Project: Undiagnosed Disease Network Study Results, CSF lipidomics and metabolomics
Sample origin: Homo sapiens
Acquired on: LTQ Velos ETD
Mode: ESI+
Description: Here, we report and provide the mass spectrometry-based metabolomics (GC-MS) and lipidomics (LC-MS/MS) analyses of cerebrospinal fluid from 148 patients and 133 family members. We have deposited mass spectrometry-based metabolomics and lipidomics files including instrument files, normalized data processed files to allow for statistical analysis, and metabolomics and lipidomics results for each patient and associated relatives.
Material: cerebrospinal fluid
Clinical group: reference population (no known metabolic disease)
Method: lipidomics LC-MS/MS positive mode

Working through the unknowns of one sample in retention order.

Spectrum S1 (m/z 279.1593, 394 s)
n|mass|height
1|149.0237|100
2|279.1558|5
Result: [M+H]+ of C16H22O4; a weak lead is Dibutyl phthalate, CCCCOC(=O)c1ccccc1C(=O)OCCCC or something close to it. Class: Benzene and substituted derivatives. Estimated probability 0.52.
Peak formulas, by exact mass: 149.0237: C8H5O3+
Structure candidates for C16H22O4 [M+H]+, most likely first: Dibutyl phthalate, CCCCOC(=O)c1ccccc1C(=O)OCCCC (0.52); Diisobutyl phthalate, CC(C)COC(=O)c1ccccc1C(=O)OCC(C)C (0.07); MEHP, CCCCC(CC)COC(=O)c1ccccc1C(=O)O (0.05); something else (0.36)

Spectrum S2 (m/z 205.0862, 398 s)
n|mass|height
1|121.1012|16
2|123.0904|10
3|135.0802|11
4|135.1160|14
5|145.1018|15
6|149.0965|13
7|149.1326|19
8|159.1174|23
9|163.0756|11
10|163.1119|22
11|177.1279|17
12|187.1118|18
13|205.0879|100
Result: Tentative composition C12H13O3+. A better scan would help confirm this.

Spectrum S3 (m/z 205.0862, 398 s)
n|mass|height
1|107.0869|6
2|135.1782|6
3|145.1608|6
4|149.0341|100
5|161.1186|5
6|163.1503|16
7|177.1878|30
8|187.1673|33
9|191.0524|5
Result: Tentative composition C12H13O3+. A better scan would help confirm this. Much of the strong signal is not assigned to this ion.

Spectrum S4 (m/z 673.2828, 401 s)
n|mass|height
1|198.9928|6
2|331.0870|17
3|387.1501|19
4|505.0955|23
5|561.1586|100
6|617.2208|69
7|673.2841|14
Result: Losses from the precursor: C4H8 to 617.2208. Tentative formulas, best first: C33H46NaO13+ 0.26.

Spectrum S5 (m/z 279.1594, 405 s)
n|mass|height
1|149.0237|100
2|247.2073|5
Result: Ion C16H23O4+, likely [M+H]+ of C16H22O4; structure open. Class: Benzene and substituted derivatives. A better scan would help confirm this. Estimated probability 0.89.
Peak formulas, by exact mass: 149.0237: C8H5O3+
Structure candidates for C16H22O4 [M+H]+, most likely first: Dibutyl phthalate, CCCCOC(=O)c1ccccc1C(=O)OCCCC (0.14); Octyl hydrogen phthalate, CCCCCCCCOC(=O)c1ccccc1C(=O)O (0.04); Diisobutyl phthalate, CC(C)COC(=O)c1ccccc1C(=O)OCC(C)C (0.04); something else (0.78)

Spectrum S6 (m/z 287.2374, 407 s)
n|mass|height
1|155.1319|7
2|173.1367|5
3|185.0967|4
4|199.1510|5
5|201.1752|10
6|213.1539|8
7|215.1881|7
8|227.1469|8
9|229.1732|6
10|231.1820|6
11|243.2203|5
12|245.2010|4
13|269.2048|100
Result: Ion formula C20H31O+; adduct and structure open. A better scan would help confirm this. Much of the strong signal is not assigned to this ion.

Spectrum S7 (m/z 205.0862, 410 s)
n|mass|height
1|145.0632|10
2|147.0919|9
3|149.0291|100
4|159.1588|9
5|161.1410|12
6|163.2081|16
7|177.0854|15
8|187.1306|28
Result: Tentative composition C12H13O3+. A better scan would help confirm this. Much of the strong signal is not assigned to this ion.

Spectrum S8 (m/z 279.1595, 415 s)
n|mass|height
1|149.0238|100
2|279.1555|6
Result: Ion C16H23O4+, likely [M+H]+ of C16H22O4; structure open. Class: Benzene and substituted derivatives. Estimated probability 0.90.
Peak formulas, by exact mass: 149.0238: C8H5O3+
Structure candidates for C16H22O4 [M+H]+, most likely first: Dibutyl phthalate, CCCCOC(=O)c1ccccc1C(=O)OCCCC (0.34); Diisobutyl phthalate, CC(C)COC(=O)c1ccccc1C(=O)OCC(C)C (0.07); Octyl hydrogen phthalate, CCCCCCCCOC(=O)c1ccccc1C(=O)O (0.06); something else (0.53)

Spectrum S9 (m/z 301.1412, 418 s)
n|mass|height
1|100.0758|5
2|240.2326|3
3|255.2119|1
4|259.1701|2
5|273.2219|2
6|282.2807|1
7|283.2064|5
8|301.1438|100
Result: Ion formula C16H22NaO4+; adduct and structure open. This ion alone may not settle the call.

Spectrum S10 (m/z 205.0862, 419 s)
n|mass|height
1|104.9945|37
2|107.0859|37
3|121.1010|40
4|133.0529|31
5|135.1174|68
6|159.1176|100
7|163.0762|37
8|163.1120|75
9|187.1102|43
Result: Tentative composition C12H13O3+. A better scan would help confirm this.

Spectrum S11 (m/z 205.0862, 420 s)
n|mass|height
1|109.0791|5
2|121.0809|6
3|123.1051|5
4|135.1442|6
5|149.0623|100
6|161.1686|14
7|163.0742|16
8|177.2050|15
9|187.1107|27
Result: Tentative composition C12H13O3+. A better scan would help confirm this. Much of the strong signal is not assigned to this ion.

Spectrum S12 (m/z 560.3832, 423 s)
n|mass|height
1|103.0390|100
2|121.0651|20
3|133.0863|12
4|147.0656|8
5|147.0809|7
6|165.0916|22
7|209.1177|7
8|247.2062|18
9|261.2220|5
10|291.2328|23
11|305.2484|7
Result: [M+NH4]+ of C29H50O9; a weak lead is CCCCCCCCCc1ccc(OCCOCCOCCOCCOCCOCCOCC(=O)O)cc1 or something close to it. Estimated probability 0.50.
Peak formulas, by exact mass: 305.2484: C20H33O2+; 291.2328: C19H31O2+; 261.2220: C18H29O+; 247.2062: C17H27O+; 209.1177: C12H17O3+; 165.0916: C10H13O2+; 147.0809: C10H11O+; 147.0656: C6H11O4+; 133.0863: C6H13O3+; 121.0651: C8H9O+; 103.0390: C4H7O3+
Structure candidates for C29H50O9 [M+NH4]+, most likely first: CCCCCCCCCc1ccc(OCCOCCOCCOCCOCCOCCOCC(=O)O)cc1 (0.20); CCC(C)CCC(CC)c1ccc(OCCOCCOCCOCCOCCOCCOCC(=O)O)cc1 (0.06); something else (0.74)

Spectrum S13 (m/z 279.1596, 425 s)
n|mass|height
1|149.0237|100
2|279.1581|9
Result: [M+H]+ of C16H22O4; a weak lead is Dibutyl phthalate, CCCCOC(=O)c1ccccc1C(=O)OCCCC or something close to it. Class: Benzene and substituted derivatives. Estimated probability 0.51.
Peak formulas, by exact mass: 279.1581: C16H23O4+ precursor; 149.0237: C8H5O3+
Structure candidates for C16H22O4 [M+H]+, most likely first: Dibutyl phthalate, CCCCOC(=O)c1ccccc1C(=O)OCCCC (0.51); Diisobutyl phthalate, CC(C)COC(=O)c1ccccc1C(=O)OCC(C)C (0.07); MEHP, CCCCC(CC)COC(=O)c1ccccc1C(=O)O (0.05); something else (0.37)

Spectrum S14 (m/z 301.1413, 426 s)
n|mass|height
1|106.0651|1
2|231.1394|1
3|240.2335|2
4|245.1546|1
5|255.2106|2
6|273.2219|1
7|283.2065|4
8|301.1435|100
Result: Ion formula C16H22NaO4+; adduct and structure open. This ion alone may not settle the call.

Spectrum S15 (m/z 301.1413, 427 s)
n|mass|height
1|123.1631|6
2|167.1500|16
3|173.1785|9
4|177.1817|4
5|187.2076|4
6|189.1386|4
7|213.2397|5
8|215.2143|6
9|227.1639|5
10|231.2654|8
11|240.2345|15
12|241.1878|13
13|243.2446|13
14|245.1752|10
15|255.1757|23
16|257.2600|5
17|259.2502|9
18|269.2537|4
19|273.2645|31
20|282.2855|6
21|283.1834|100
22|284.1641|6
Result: Ion formula C16H22NaO4+; adduct and structure open. This ion alone may not settle the call.
